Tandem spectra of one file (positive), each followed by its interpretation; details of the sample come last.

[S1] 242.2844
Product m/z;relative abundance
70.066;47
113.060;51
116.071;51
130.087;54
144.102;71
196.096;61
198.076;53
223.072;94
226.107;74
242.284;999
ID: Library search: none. No confident formula. RT = 6.5 min

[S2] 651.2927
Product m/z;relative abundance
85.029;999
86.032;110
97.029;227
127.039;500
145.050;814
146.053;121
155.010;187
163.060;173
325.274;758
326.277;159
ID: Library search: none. No confident formula. Fragments with one fitting formula: 163.060 C6H11O5+, 145.050 C6H9O4+, 127.039 C6H7O3+, 97.029 C5H5O2+, 85.029 C4H5O2+. Possible markers: 163.060 (hexose oxonium). RT = 6.4 min

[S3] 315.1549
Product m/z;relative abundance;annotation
57.071;107;C4H9+
84.081;270;C5H10N+
129.103;780;C6H13N2O+
130.086;129;C6H12NO2+
136.062;113;
147.113;139;C6H15N2O2+
171.113;114;C8H15N2O2+
172.097;107;C8H14NO3+
189.124;999;C8H17N2O3+
190.127;98;
ID: Ion formula probably C14H23N2O6+. Class: Carboxylic acids and derivatives. Confidence 0.59. RT = 6.5 min

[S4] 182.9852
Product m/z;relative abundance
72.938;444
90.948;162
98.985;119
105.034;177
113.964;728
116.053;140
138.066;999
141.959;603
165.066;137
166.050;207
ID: Reads as inorganic or metal-containing ion. A better scan would help confirm this. Confidence 0.78. RT = 6.5 min

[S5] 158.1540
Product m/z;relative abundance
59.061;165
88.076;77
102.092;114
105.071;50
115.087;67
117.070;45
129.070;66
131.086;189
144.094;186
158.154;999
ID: Ion formula probably C9H20NO+. RT = 6.4 min

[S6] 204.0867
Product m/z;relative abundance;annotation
84.081;314;C5H10N+
85.029;841;C4H5O2+
97.029;566;C5H5O2+
113.964;874;
126.055;514;C6H8NO2+ loss of C2H6O3
138.055;578;C7H8NO2+ loss of CH6O3
144.066;485;C6H10NO3+ loss of C2H4O2
149.023;999;
161.129;415;
204.087;724;precursor
ID: Ion formula C8H14NO5+; adduct and structure open. Confidence 0.99. RT = 6.4 min

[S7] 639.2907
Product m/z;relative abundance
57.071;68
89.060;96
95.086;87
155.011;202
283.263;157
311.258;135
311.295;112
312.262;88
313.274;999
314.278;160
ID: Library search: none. No confident formula. Fragments with one fitting formula: 95.086 C7H11+, 89.060 C4H9O2+. RT = 6.5 min

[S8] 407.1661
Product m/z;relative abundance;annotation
60.045;50;C2H6NO+
84.045;144;C4H6NO+
126.055;999;C6H8NO2+
127.059;58;
138.055;172;C7H8NO2+
144.066;160;C6H10NO3+
168.066;54;C8H10NO3+
186.076;138;C8H12NO4+
204.087;173;C8H14NO5+
248.150;29;
ID: [M+H-H2O]+ of C16H28N2O11; best candidate, uncertain: NAGOS-2, CC(=O)NC1C(O)OC(CO)C(OC2OC(CO)C(O)C(O)C2NC(C)=O)C1O. Class: Organooxygen compounds. Confidence 0.67. RT = 6.5 min.
Candidates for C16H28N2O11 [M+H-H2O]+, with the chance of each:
  NAGOS-2, CC(=O)NC1C(O)OC(CO)C(OC2OC(CO)C(O)C(O)C2NC(C)=O)C1O 0.67
  GlcpNAc-(1->3)-GalpNAc, CC(=O)NC1C(OC2C(O)C(CO)OC(O)C2NC(C)=O)OC(CO)C(O)C1O 0.07
  CC(=O)NC1C(O)OC(COC2OC(CO)C(O)C(O)C2NC(C)=O)C(O)C1O 0.03
  something else 0.23

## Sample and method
Organism or sample type: Streptomyces nojiriensis
Mass spectrometer: Q Exactive HF
Genotype: wild type
Material: culture extract
Genome: CP071139
Strain: JCM 3382
Title: LC-MS/MS analaysis of Streptomyces nojiriensis JCM 3382 for secondary metabolite screening
Accession: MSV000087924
